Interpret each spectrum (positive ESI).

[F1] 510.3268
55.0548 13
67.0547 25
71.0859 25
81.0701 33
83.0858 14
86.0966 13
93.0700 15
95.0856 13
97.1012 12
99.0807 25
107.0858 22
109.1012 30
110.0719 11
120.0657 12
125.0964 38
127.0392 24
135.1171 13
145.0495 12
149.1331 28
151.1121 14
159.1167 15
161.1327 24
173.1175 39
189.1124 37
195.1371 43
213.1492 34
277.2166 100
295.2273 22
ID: C24H48NO10+; most likely C24H44O10 as [M+NH4]+. No structure assigned. Estimated probability 0.88. Elutes at 4.0 min.

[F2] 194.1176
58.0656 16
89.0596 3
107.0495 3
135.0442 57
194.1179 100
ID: Precursor loses C3H9N to 135.0442. Tentatively (4-carboxyphenyl)methyl-trimethylazanium, C[N+](C)(C)Cc1ccc(C(=O)O)cc1 (C11H16NO2, [M]+). Estimated probability 0.58. Elutes at 3.9 min.
Candidates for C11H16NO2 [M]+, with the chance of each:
- (4-carboxyphenyl)methyl-trimethylazanium, C[N+](C)(C)Cc1ccc(C(=O)O)cc1 0.58
- (3-carboxyphenyl)methyl-trimethylazanium, C[N+](C)(C)Cc1cccc(C(=O)O)c1 0.06
- none of these 0.36

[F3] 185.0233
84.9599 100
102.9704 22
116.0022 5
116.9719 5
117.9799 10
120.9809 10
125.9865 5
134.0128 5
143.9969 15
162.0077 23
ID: Reads as calcium adduct ion (CaC5H9N2O3+). Estimated probability 0.93. Elutes at 4.0 min.

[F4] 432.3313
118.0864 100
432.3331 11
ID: Low-mass fragments fit 118.0864 C5H12NO2+. Candidate ion formulas, none certain: C23H46NO6+ (score 0.75, explains 70%). Elutes at 4.0 min.

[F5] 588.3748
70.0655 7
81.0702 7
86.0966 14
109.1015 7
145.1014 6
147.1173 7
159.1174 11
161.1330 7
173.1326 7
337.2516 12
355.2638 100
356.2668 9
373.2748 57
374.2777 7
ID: C30H54NO10+; most likely C30H50O10 as [M+NH4]+. No structure assigned. Much of the strong signal is not assigned to this ion. Elutes at 4.0 min.

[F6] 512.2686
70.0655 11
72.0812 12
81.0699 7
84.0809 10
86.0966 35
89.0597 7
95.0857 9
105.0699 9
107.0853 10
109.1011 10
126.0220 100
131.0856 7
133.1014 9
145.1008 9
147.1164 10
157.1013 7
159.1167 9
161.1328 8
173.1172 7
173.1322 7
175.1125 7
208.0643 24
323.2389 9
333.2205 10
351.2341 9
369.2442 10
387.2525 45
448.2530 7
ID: C26H42NO7S+; most likely C26H41NO7S as [M+H]+. No structure assigned. Class: Steroids and steroid derivatives. Estimated probability 0.86. Elutes at 3.9 min.

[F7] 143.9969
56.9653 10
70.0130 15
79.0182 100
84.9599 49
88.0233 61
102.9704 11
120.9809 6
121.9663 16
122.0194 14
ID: Reads as inorganic or metal-containing ion. A better scan would help confirm this. Estimated probability 0.78. Elutes at 4.0 min.

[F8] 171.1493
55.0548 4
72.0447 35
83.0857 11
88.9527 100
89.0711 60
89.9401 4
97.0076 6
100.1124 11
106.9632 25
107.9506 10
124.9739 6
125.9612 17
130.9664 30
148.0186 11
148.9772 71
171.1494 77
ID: C9H19N2O+; most likely C9H18N2O as [M+H]+. No structure assigned. Much of the strong signal is not assigned to this ion. Elutes at 4.0 min.

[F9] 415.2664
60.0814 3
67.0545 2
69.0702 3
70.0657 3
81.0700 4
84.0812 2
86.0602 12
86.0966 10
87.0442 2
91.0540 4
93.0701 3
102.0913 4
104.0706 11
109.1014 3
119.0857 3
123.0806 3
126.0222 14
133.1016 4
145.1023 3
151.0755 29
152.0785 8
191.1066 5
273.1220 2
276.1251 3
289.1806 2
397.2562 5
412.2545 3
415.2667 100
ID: Precursor loses H2O to 397.2562. Low-mass fragments fit 133.1016 C10H13+, 119.0857 C9H11+, 104.0706 C4H10NO2+, 93.0701 C7H9+, 91.0540 C7H7+, 86.0966 C5H12N+, 86.0602 C4H8NO+, 81.0700 C6H9+. Elutes at 4.0 min.

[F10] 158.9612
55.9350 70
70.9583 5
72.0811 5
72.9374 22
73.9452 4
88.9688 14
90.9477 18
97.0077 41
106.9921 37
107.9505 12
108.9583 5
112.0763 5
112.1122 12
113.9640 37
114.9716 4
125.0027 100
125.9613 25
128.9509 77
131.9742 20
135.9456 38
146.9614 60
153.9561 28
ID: Reads as inorganic or metal-containing ion. Estimated probability 0.80. Elutes at 4.0 min.

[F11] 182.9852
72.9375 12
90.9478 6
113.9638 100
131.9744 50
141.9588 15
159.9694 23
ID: Reads as inorganic or metal-containing ion. Estimated probability 0.80. Elutes at 4.0 min.

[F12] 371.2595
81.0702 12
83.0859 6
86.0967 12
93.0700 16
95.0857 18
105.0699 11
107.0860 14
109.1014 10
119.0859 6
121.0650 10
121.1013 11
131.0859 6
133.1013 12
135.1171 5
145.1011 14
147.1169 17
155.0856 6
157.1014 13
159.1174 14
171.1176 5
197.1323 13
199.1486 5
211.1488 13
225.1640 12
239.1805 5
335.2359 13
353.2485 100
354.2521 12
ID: Precursor loses H2O to 353.2485. Low-mass fragments fit 159.1174 C12H15+, 157.1014 C12H13+, 147.1169 C11H15+, 145.1011 C11H13+, 133.1013 C10H13+, 107.0860 C8H11+, 95.0857 C7H11+, 93.0700 C7H9+. Elutes at 3.9 min.

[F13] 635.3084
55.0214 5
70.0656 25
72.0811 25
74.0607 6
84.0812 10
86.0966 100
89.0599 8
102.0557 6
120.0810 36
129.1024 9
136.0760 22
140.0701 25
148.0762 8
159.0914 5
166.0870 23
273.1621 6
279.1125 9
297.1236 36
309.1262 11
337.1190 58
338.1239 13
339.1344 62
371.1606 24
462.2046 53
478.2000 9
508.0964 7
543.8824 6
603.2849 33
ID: Precursor loses CH4O to 603.2849. C34H43N4O8+; most likely C34H42N4O8 as [M+H]+. No structure assigned. Estimated probability 0.87. Elutes at 3.9 min.
Candidates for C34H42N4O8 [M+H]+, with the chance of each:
- CCC1=C(C)C(Cc2[nH]c(C3c4[nH]c(CC5NC(=O)C(C)=C5CCO)c(C)c4C(=O)C3C(=O)OC)c(CCC(=O)O)c2C)NC1=O (in silico) 0.12
- none of these 0.88

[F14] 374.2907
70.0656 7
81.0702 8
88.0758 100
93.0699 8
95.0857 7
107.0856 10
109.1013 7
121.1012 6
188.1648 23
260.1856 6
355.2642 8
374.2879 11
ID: C20H40NO5+; most likely C20H39NO5 as [M+H]+. No structure assigned. A better scan would help confirm this. Estimated probability 0.77. Elutes at 4.0 min.

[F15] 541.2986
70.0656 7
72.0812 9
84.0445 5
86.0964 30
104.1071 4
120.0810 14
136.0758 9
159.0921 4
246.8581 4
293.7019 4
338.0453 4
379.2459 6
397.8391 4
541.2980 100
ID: Precursor loses C6H10O5 to 379.2459. Low-mass fragments fit 159.0921 C10H11N2+, 120.0810 C8H10N+, 104.1071 C5H14NO+, 86.0964 C5H12N+, 84.0445 C4H6NO+, 72.0812 C4H10N+, 70.0656 C4H8N+. Elutes at 4.0 min.
